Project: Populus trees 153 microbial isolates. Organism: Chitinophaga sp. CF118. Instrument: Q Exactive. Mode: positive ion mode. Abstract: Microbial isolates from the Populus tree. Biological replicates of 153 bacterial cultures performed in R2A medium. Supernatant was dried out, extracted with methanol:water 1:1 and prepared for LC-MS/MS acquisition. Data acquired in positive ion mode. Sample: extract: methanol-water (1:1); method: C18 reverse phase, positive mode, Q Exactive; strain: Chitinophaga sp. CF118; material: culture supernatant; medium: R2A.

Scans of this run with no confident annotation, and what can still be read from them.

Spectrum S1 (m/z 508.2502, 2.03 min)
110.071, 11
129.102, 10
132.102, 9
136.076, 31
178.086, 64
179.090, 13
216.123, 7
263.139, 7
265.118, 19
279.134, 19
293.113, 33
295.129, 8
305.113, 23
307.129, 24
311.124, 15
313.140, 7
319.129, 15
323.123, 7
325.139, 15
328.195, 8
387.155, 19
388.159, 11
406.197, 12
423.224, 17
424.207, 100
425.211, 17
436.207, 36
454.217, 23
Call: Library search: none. No formula scored well. Precursor loses 3 H2O to 454.217. Fragments with one fitting formula: 136.076 C8H10NO+, 132.102 C6H14NO2+, 110.071 C5H8N3+. Often a marker: 136.076 (tyrosine immonium); isomers are possible.

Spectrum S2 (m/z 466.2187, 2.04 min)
110.071, 11 <C5H8N3+>
129.102, 6
150.091, 8 <C9H12NO+>
156.077, 13 <C6H10N3O2+>
180.102, 4
182.117, 9 <C10H16NO2+>
187.063, 6
188.071, 8 <C11H10NO2+>
198.112, 3
205.097, 16 <C11H13N2O2+>
216.123, 11 <C10H18NO4+>
225.123, 11 <C11H17N2O3+>
263.142, 3
283.108, 14
304.165, 14 <C16H22N3O3+>
313.118, 4
331.129, 5 <C17H19N2O5+>
378.214, 8
381.202, 8 <C19H29N2O6+ loss of C3H3NO2>
381.222, 3
382.176, 100 <C21H24N3O4+ loss of CH8O4>
383.179, 15
394.176, 19 <C22H24N3O4+ loss of H8O4>
412.187, 24 <C22H26N3O5+ loss of 3 H2O>
413.190, 4
430.197, 32 <C22H28N3O6+ loss of 2 H2O>
431.201, 6
448.207, 6 <C22H30N3O7+ loss of H2O>
Call: Likely formula C22H31N3O8 ([M+H]+, ion C22H32N3O8+).

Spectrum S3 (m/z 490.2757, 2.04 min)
136.076, 4 <C8H10NO+>
150.091, 4 <C9H12NO+>
180.102, 5 <C10H14NO2+>
183.149, 4 <C10H19N2O+>
211.144, 7 <C11H19N2O2+>
216.123, 20 <C10H18NO4+>
229.155, 13 <C11H21N2O3+>
244.082, 4 <C10H14NO6+>
244.097, 4 <C14H14NO3+>
245.186, 7 <C12H25N2O3+>
247.144, 11 <C14H19N2O2+>
275.139, 5
277.155, 5
291.170, 6
295.165, 9 <C15H23N2O4+>
328.223, 6 <C16H30N3O4+>
342.185, 8
355.186, 5 <C17H27N2O6+>
358.197, 8 <C16H28N3O6+>
406.234, 100 <C21H32N3O5+ loss of CH8O4>
407.160, 24
407.237, 16
418.233, 5 <C22H32N3O5+ loss of H8O4>
436.244, 29 <C22H34N3O6+ loss of 3 H2O>
437.247, 6
454.255, 58 <C22H36N3O7+ loss of 2 H2O>
455.258, 11
472.265, 6 <C22H38N3O8+ loss of H2O>
Call: Likely formula C22H39N3O9 ([M+H]+, ion C22H40N3O9+).

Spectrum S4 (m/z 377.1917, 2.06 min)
110.071, 4
115.039, 6 <C5H7O3+>
116.071, 4
118.086, 5 <C5H12NO2+>
129.102, 4
132.102, 4
140.071, 16 <C7H10NO2+>
168.066, 7 <C8H10NO3+>
168.102, 10 <C9H14NO2+>
189.076, 100 <C8H13O5+>
190.079, 4
194.117, 5 <C11H16NO2+>
200.092, 6 <C9H14NO4+>
202.107, 5 <C9H16NO4+>
214.107, 15 <C10H16NO4+>
215.139, 12 <C10H19N2O3+>
228.087, 4 <C10H14NO5+>
238.107, 7
239.139, 18 <C12H19N2O3+>
242.102, 6 <C11H16NO5+>
242.139, 18 <C12H20NO4+>
257.150, 7 <C12H21N2O4+>
260.113, 13 <C11H18NO6+>
285.145, 11 <C13H21N2O5+ loss of C3H8O3>
311.160, 8 <C15H23N2O5+ loss of CH6O3>
341.171, 6 <C16H25N2O6+ loss of 2 H2O>
359.181, 21 <C16H27N2O7+ loss of H2O>
360.184, 4
Call: Likely formula C16H28N2O8 ([M+H]+, ion C16H29N2O8+).

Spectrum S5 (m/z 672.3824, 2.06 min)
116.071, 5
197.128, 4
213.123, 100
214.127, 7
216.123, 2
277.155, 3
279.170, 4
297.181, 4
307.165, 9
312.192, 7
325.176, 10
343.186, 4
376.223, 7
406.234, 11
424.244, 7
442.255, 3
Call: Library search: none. No formula scored well.

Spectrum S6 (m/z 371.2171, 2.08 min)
103.039, 15 <C4H7O3+>
110.071, 8
116.071, 9 <C5H10NO2+>
129.066, 38 <C5H9N2O2+>
132.102, 19 <C6H14NO2+>
136.076, 8 <C8H10NO+>
164.107, 30 <C10H14NO+>
186.112, 10 <C9H16NO3+>
194.118, 8 <C11H16NO2+>
194.129, 8
195.076, 9 <C9H11N2O3+>
196.133, 44 <C11H18NO2+>
197.128, 9 <C10H17N2O2+>
210.113, 24 <C11H16NO3+>
212.103, 18
212.128, 17 <C11H18NO3+>
232.097, 10
240.098, 31
243.134, 13 <C11H19N2O4+>
258.134, 8 <C12H20NO5+>
277.191, 13 <C16H25N2O2+ loss of C2H6O4>
305.186, 18 <C17H25N2O3+ loss of CH6O3>
323.197, 100 <C17H27N2O4+ loss of CH4O2>
324.200, 13
325.212, 9 <C17H29N2O4+ loss of CH2O2>
335.196, 13 <C18H27N2O4+ loss of 2 H2O>
353.207, 42 <C18H29N2O5+ loss of H2O>
371.219, 20 <precursor>
Call: Likely formula C18H30N2O6 ([M+H]+, ion C18H31N2O6+).

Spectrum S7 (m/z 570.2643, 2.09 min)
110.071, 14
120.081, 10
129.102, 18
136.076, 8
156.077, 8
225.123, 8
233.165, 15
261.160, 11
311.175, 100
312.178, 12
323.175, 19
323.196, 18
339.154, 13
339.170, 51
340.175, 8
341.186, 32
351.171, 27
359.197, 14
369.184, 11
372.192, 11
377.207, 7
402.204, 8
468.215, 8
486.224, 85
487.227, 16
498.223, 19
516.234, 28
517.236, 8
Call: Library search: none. No formula scored well. Precursor loses 3 H2O to 516.234. Fragments with one fitting formula: 156.077 C6H10N3O2+, 136.076 C8H10NO+, 110.071 C5H8N3+.

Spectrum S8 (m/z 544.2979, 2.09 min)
110.071, 17 <C5H8N3+>
221.140, 15
230.139, 9 <C11H20NO4+>
234.124, 100 <C12H16N3O2+>
251.150, 35 <C12H19N4O2+>
269.161, 61 <C12H21N4O3+>
301.166, 26 <C15H25O6+>
311.150, 15 <C16H23O6+>
313.166, 33 <C16H25O6+>
329.161, 27 <C16H25O7+>
331.176, 17 <C16H27O7+>
341.161, 37 <C17H25O7+>
347.172, 24 <C16H27O8+>
347.207, 10
349.187, 12
359.171, 44 <C17H27O8+>
377.182, 46 <C17H29O9+>
382.245, 28 <C18H32N5O4+>
392.229, 13
395.193, 8 <C18H27N4O6+>
442.245, 14
460.255, 99
461.259, 18
472.255, 45
473.259, 9
490.266, 75 <C24H36N5O6+ loss of 3 H2O>
491.269, 15
508.277, 28 <C24H38N5O7+ loss of 2 H2O>
Call: Tentative composition C24H42N5O9+.
